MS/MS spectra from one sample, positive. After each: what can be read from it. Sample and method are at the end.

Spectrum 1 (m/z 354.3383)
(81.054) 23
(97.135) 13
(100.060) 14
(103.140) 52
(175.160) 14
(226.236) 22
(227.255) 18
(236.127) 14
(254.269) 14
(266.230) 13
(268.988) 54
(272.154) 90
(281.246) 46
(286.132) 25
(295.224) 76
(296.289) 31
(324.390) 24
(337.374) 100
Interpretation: Tentative composition C22H44NO2+. This scan alone may not settle the call. Some main peaks are unassigned, so the spectrum may be mixed. Retention time: 31.1 min.

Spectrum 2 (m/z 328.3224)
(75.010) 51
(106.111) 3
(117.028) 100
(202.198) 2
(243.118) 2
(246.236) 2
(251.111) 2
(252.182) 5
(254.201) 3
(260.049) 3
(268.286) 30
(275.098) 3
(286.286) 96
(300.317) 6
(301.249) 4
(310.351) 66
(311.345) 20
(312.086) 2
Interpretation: Tentative composition C20H42NO2+. This scan alone may not settle the call. Some main peaks are unassigned, so the spectrum may be mixed. Retention time: 31.1 min.

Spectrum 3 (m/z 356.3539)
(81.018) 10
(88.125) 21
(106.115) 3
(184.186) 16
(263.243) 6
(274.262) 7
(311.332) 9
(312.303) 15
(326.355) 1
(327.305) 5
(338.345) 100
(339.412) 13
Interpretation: The ion is C22H46NO2+. Retention time: 31.1 min.

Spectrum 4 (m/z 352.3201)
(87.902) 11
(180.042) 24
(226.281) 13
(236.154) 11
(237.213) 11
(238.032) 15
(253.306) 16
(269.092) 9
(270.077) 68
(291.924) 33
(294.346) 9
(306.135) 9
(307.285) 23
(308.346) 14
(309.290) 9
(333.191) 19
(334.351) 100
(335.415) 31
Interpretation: Tentative composition C20H43NNaO2+. This ion alone may not settle the call. Some main peaks are unassigned, so the spectrum may be mixed. Retention time: 31.1 min.

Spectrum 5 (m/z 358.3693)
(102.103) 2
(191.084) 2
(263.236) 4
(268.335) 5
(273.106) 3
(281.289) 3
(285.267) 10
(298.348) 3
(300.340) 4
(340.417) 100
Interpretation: The ion is C22H48NO2+. Retention time: 31.2 min.

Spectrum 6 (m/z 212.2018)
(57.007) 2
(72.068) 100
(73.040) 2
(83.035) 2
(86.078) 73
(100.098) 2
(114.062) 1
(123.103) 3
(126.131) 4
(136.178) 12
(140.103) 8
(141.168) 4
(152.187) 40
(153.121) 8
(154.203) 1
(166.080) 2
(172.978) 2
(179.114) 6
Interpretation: Tentative composition C13H26NO+. Some main peaks are unassigned, so the spectrum may be mixed. Retention time: 31.2 min.

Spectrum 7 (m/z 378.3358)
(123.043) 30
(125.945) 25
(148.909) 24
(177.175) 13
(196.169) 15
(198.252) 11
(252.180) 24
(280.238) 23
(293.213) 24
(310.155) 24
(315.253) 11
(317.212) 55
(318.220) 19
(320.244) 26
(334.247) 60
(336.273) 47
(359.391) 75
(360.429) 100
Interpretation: Tentative composition C22H45NNaO2+. This ion alone may not settle the call. Some main peaks are unassigned, so the spectrum may be mixed. Retention time: 31.1 min.

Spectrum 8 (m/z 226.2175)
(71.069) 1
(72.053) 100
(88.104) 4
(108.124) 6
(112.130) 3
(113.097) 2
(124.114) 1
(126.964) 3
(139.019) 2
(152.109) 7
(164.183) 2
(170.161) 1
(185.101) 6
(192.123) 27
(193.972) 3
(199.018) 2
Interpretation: Tentative composition C14H28NO+. This scan alone may not settle the call. Some main peaks are unassigned, so the spectrum may be mixed. Retention time: 31.1 min.

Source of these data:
Species: Homo sapiens
MS platform: LTQ Orbitrap Velos
Time: 48 h
Material: cells
Strain: HEK293T
Treatment: viral protein NSP13 plasmid
Title: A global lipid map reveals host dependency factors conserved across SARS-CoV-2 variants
